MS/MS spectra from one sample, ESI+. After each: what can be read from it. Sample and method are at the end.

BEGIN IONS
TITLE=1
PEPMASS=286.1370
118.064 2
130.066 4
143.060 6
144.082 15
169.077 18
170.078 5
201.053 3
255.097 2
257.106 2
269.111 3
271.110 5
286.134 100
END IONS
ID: Losses from the precursor: NH3 to 269.111. Small ions: 169.077 C11H9N2+, 143.060 C9H7N2+, 130.066 C9H8N+. Commonly read as 130.066 (indole methylene), though other structures fit. Eluted at 4.6 min.

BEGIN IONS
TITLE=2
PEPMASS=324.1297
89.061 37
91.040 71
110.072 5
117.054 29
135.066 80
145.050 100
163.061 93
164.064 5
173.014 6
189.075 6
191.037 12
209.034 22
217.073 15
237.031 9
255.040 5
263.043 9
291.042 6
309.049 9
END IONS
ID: [M+NH4]+ of C12H18O9; best candidate, uncertain: CC(O)C(=O)OC(C)C(=O)OC(C)C(=O)OC(C)C(=O)O. Likely class: Carboxylic acids and derivatives. (p = 0.58). Eluted at 3.9 min.
Peak formulas, by exact mass: 89.061: C4H9O2+ | 91.040: C3H7O3+ | 117.054: C5H9O3+ | 135.066: C5H11O4+ | 145.050: C6H9O4+ | 163.061: C6H11O5+
Ranked candidates for C12H18O9 [M+NH4]+: 58% CC(O)C(=O)OC(C)C(=O)OC(C)C(=O)OC(C)C(=O)O | 5% CC(O)C(=O)OC(C)C(=O)OCCC(=O)OCCC(=O)O | 5% CC(OC(=O)C(C)OC(C)C(=O)OC(C)C(=O)O)C(=O)O | 32% something else

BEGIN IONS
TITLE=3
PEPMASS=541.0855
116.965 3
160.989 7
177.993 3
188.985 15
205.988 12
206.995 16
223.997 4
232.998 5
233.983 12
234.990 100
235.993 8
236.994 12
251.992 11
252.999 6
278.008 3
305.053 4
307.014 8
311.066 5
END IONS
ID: No confident match or formula. Eluted at 0.7 min.

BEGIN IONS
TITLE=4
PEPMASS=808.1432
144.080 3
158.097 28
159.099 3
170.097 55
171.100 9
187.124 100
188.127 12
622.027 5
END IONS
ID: Small ions: 170.097 C12H12N+, 158.097 C11H12N+. Eluted at 3.0 min.

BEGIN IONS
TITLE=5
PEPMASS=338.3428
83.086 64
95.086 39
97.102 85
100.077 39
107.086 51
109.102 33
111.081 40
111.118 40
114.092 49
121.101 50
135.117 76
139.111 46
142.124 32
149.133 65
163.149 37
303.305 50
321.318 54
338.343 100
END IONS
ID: Likely formula C22H43NO ([M+H]+, ion C22H44NO+). Likely class: Fatty Acyls. (p = 0.96). Eluted at 9.7 min.
Peak formulas, by exact mass: 83.086: C6H11+ | 95.086: C7H11+ | 97.102: C7H13+ | 100.077: C5H10NO+ | 107.086: C8H11+ | 109.102: C8H13+ | 111.081: C7H11O+ | 111.118: C8H15+ | 114.092: C6H12NO+ | 121.101: C9H13+ | 135.117: C10H15+ | 139.111: C9H15O+ | 142.124: C8H16NO+ | 149.133: C11H17+ | 163.149: C12H19+ | 303.305: C22H39+ (H2O + NH3 lost) | 338.343: C22H44NO+ precursor

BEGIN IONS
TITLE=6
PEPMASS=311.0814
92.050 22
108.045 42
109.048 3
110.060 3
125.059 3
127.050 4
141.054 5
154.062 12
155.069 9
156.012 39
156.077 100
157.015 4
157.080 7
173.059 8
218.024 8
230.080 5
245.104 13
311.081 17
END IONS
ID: Likely Sulfadimethoxine, COc1cc(NS(=O)(=O)c2ccc(N)cc2)nc(OC)n1 (C12H14N4O4S, [M+H]+). Likely class: Benzene and substituted derivatives. (p = 0.79). Eluted at 4.4 min.
Peak formulas, by exact mass: 92.050: C6H6N+ | 108.045: C6H6NO+ | 154.062: C6H8N3O2+ | 156.012: C6H6NO2S+ | 156.077: C6H10N3O2+ | 218.024: C6H8N3O4S+ (C6H7N lost) | 245.104: C12H13N4O2+ (H2O2S lost) | 311.081: C12H15N4O4S+ precursor
Ranked candidates for C12H14N4O4S [M+H]+: 79% Sulfadimethoxine, COc1cc(NS(=O)(=O)c2ccc(N)cc2)nc(OC)n1 | 9% sulphamoprine, COc1cc(OC)nc(NS(=O)(=O)c2ccc(N)cc2)n1 | 5% Sulfadoxine, COc1ncnc(NS(=O)(=O)c2ccc(N)cc2)c1OC | 7% something else

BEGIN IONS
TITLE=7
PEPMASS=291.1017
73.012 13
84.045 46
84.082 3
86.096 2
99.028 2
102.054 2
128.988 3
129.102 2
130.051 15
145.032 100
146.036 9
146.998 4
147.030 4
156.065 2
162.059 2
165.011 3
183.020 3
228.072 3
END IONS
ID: [M+H]+ of C11H18N2O5S; best candidate, uncertain: CC=CSCC(NC(=O)CCC(N)C(=O)O)C(=O)O. Likely class: Carboxylic acids and derivatives. (p = 0.61). Eluted at 0.7 min.
Peak formulas, by exact mass: 84.045: C4H6NO+ | 130.051: C5H8NO3+ | 145.032: C6H9O2S+ | 147.030: C5H7O5+
Ranked candidates for C11H18N2O5S [M+H]+: 61% CC=CSCC(NC(=O)CCC(N)C(=O)O)C(=O)O | 39% something else

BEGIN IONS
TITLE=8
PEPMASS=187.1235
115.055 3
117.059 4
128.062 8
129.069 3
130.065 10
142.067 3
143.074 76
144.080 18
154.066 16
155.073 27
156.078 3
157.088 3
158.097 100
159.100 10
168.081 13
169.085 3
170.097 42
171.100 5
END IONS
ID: [M+H]+ of C12H14N2; best candidate, uncertain: Tetrahydroharman, CC1NCCc2c1[nH]c1ccccc21. (p = 0.63). Eluted at 2.9 min.
Peak formulas, by exact mass: 130.065: C9H8N+ (C3H7N lost) | 143.074: C10H9N+• | 155.073: C11H9N+• | 158.097: C11H12N+ (CH3N lost) | 170.097: C12H12N+ (NH3 lost)
Ranked candidates for C12H14N2 [M+H]+: 63% Tetrahydroharman, CC1NCCc2c1[nH]c1ccccc21 | 6% 1-methyl-2,3,4,5-tetrahydro-1H-pyrido[4,3-b]indole, CC1NCCc2[nH]c3ccccc3c21 | 31% something else

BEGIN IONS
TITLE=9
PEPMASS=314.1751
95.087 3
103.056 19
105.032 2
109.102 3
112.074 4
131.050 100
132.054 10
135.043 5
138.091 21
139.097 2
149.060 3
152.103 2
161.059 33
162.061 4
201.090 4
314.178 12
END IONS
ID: Composition C19H24NO3+; not identified further. Likely class: Benzodioxoles. This scan alone may not settle the call. (p = 0.97). Eluted at 6.5 min.
Peak formulas, by exact mass: 131.050: C9H7O+ | 138.091: C8H12NO+ | 161.059: C10H9O2+ | 314.178: C19H24NO3+ precursor

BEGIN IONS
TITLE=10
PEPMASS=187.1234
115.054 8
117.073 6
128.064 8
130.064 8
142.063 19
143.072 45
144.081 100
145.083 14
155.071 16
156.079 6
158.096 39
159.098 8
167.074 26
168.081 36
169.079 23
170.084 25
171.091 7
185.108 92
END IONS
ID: Likely formula C12H14N2 ([M+H]+, ion C12H15N2+). Eluted at 3.2 min.

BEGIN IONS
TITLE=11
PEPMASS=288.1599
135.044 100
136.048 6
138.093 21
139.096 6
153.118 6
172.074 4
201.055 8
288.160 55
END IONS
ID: Ion formula probably C17H22NO3+. This scan alone may not settle the call. (p = 0.78). Eluted at 5.9 min.
Peak formulas, by exact mass: 135.044: C8H7O2+ | 201.055: C12H9O3+ (C5H13N lost) | 288.160: C17H22NO3+ precursor

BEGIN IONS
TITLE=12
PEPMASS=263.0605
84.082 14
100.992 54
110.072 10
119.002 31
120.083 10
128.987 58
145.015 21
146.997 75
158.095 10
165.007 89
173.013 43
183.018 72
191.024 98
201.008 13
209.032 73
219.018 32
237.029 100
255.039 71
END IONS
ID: Unknown. Eluted at 0.6 min.

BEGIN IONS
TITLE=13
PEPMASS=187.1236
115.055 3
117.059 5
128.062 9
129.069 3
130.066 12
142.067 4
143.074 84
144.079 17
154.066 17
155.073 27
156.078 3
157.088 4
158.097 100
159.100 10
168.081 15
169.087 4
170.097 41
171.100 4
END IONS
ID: [M+H]+ of C12H14N2; best candidate, uncertain: Tetrahydroharman, CC1NCCc2c1[nH]c1ccccc21. (p = 0.63). Eluted at 3.0 min.
Peak formulas, by exact mass: 130.066: C9H8N+ (C3H7N lost) | 142.067: C10H8N+ (C2H7N lost) | 143.074: C10H9N+• | 155.073: C11H9N+• | 158.097: C11H12N+ (CH3N lost) | 170.097: C12H12N+ (NH3 lost)
Ranked candidates for C12H14N2 [M+H]+: 63% Tetrahydroharman, CC1NCCc2c1[nH]c1ccccc21 | 6% 1-methyl-2,3,4,5-tetrahydro-1H-pyrido[4,3-b]indole, CC1NCCc2[nH]c3ccccc3c21 | 31% something else

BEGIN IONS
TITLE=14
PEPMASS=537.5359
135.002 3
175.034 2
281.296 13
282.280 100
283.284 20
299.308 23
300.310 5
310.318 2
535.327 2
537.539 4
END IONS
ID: [M+H]+ of C34H68N2O2; a weak lead is N-[2-(hexadecanoylamino)ethyl]hexadecanamide, CCCCCCCCCCCCCCCC(=O)NCCNC(=O)CCCCCCCCCCCCCCC or something close to it. (p = 0.68). Eluted at 12.0 min.
Peak formulas, by exact mass: 281.296: C18H37N2+ | 282.280: C18H36NO+ | 299.308: C18H39N2O+ | 537.539: C34H69N2O2+ precursor
Ranked candidates for C34H68N2O2 [M+H]+: 68% N-[2-(hexadecanoylamino)ethyl]hexadecanamide, CCCCCCCCCCCCCCCC(=O)NCCNC(=O)CCCCCCCCCCCCCCC | 32% something else

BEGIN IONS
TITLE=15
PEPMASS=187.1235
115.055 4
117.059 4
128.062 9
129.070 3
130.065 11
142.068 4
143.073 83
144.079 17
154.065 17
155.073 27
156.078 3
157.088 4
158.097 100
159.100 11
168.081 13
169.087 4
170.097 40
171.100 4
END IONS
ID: [M+H]+ of C12H14N2; best candidate, uncertain: Tetrahydroharman, CC1NCCc2c1[nH]c1ccccc21. (p = 0.63). Eluted at 2.9 min.
Peak formulas, by exact mass: 130.065: C9H8N+ (C3H7N lost) | 143.073: C10H9N+• | 155.073: C11H9N+• | 158.097: C11H12N+ (CH3N lost) | 170.097: C12H12N+ (NH3 lost)
Ranked candidates for C12H14N2 [M+H]+: 63% Tetrahydroharman, CC1NCCc2c1[nH]c1ccccc21 | 6% 1-methyl-2,3,4,5-tetrahydro-1H-pyrido[4,3-b]indole, CC1NCCc2[nH]c3ccccc3c21 | 31% something else

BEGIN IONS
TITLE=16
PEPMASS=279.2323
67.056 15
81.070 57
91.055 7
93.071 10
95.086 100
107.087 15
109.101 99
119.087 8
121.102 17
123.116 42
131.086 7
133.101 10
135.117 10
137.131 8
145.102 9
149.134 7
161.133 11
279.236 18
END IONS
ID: Likely the lipid FA 18:3 (C18H30O2, [M+H]+). (p = 0.82). Eluted at 6.9 min.
Peak formulas, by exact mass: 81.070: C6H9+ | 91.055: C7H7+ | 93.071: C7H9+ | 95.086: C7H11+ | 109.101: C8H13+ | 119.087: C9H11+ | 121.102: C9H13+ | 123.116: C9H15+ | 131.086: C10H11+ | 135.117: C10H15+ | 145.102: C11H13+ | 161.133: C12H17+ | 279.236: C18H31O2+ precursor

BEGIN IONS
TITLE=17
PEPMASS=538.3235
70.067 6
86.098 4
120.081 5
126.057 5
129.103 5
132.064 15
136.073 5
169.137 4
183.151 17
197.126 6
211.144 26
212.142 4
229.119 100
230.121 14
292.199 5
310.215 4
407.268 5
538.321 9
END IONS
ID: Likely formula C26H43N5O7 ([M+H]+, ion C26H44N5O7+). (p = 0.81). Eluted at 3.4 min.
Peak formulas, by exact mass: 120.081: C8H10N+ | 129.103: C6H13N2O+ | 136.073: C3H10N3O3+ | 183.151: C10H19N2O+ | 197.126: C5H17N4O4+ | 211.144: C11H19N2O2+ | 229.119: C10H17N2O4+ | 292.199: C11H26N5O4+ | 538.321: C26H44N5O7+ precursor
Ranked candidates for C26H43N5O7 [M+H]+: 11% CC(C)CC(N)C(=O)N1CCCC1C(=O)NC(C(=O)N1CCCC1C(=O)N1CC(O)CC1C(=O)O)C(C)C (in silico) | 89% something else

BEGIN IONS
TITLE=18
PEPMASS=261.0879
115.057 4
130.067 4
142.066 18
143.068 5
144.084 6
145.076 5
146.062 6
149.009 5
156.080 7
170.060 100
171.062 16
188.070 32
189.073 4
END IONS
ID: [M+H]+ of C13H12N2O4; best candidate, uncertain: O=C(O)C1Cc2c([nH]c3ccccc23)C(C(=O)O)N1. (p = 0.58). Eluted at 1.5 min.
Peak formulas, by exact mass: 142.066: C10H8N+ | 145.076: C9H9N2+ | 170.060: C11H8NO+ (C2H5NO3 lost) | 188.070: C11H10NO2+ (C2H3NO2 lost)
Ranked candidates for C13H12N2O4 [M+H]+: 58% O=C(O)C1Cc2c([nH]c3ccccc23)C(C(=O)O)N1 | 42% something else

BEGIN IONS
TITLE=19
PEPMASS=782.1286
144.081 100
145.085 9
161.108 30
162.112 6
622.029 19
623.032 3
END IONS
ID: Small ions: 161.108 C10H13N2+, 144.081 C10H10N+. Eluted at 1.1 min.

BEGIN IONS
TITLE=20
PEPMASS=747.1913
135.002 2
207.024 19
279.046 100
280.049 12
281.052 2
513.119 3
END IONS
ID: Likely formula C36H36O16 ([M+Na]+, ion C36H36NaO16+). This ion alone may not settle the call. (p = 0.87). Eluted at 2.8 min.

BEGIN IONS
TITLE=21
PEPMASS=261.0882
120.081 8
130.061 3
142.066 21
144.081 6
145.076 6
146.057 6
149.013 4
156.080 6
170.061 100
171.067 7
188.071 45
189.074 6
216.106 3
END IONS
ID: [M+H]+ of C13H12N2O4; best candidate, uncertain: O=C(O)C1Cc2c([nH]c3ccccc23)C(C(=O)O)N1. (p = 0.57). Eluted at 1.7 min.
Peak formulas, by exact mass: 120.081: C8H10N+ | 142.066: C10H8N+ | 144.081: C10H10N+ | 145.076: C9H9N2+ | 170.061: C11H8NO+ (C2H5NO3 lost) | 188.071: C11H10NO2+ (C2H3NO2 lost)
Ranked candidates for C13H12N2O4 [M+H]+: 57% O=C(O)C1Cc2c([nH]c3ccccc23)C(C(=O)O)N1 | 43% something else

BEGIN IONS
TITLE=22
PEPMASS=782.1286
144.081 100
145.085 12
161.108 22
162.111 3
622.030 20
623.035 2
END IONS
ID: Small ions: 161.108 C10H13N2+, 144.081 C10H10N+. Eluted at 1.3 min.

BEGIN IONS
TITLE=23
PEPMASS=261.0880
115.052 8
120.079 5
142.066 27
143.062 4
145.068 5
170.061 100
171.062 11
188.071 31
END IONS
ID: [M+H]+ of C13H12N2O4; best candidate, uncertain: O=C(O)C1Cc2c([nH]c3ccccc23)C(C(=O)O)N1. (p = 0.58). Eluted at 1.5 min.
Peak formulas, by exact mass: 115.052: C4H7N2O2+ | 142.066: C10H8N+ | 143.062: C9H7N2+ | 170.061: C11H8NO+ (C2H5NO3 lost) | 188.071: C11H10NO2+ (C2H3NO2 lost)
Ranked candidates for C13H12N2O4 [M+H]+: 58% O=C(O)C1Cc2c([nH]c3ccccc23)C(C(=O)O)N1 | 42% something else

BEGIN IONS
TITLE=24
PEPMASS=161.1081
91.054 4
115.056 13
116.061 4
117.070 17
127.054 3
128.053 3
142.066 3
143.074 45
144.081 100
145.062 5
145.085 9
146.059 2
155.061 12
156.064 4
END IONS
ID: Likely Tryptamine, NCCc1c[nH]c2ccccc12 (C10H12N2, [M+H]+). Likely class: Indoles and derivatives. (p = 0.83). Eluted at 1.3 min.
Peak formulas, by exact mass: 115.056: C9H7+ (CH6N2 lost) | 117.070: C9H9+ (CH4N2 lost) | 143.074: C10H9N+• | 144.081: C10H10N+ (NH3 lost)
Ranked candidates for C10H12N2 [M+H]+: 83% Tryptamine, NCCc1c[nH]c2ccccc12 | 17% something else

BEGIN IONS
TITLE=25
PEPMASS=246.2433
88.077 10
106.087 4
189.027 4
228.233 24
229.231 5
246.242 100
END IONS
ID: Composition C14H32NO2+; not identified further. This scan alone may not settle the call. (p = 0.98). Eluted at 5.0 min.
Peak formulas, by exact mass: 228.233: C14H30NO+ (H2O lost) | 246.242: C14H32NO2+ precursor

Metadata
Source given for the study: food metagenome
Instrument: maXis
This injection: setting: solid material, frozen; extract: ethanol-water (19:1); food category: food_source_plant; method: C18 reverse phase UHPLC, ESI positive, Bruker maXis impact HD; material: Sauerkraut_canned_low_sodium
Dataset: GFOP - Food - Beverage - Data set 1
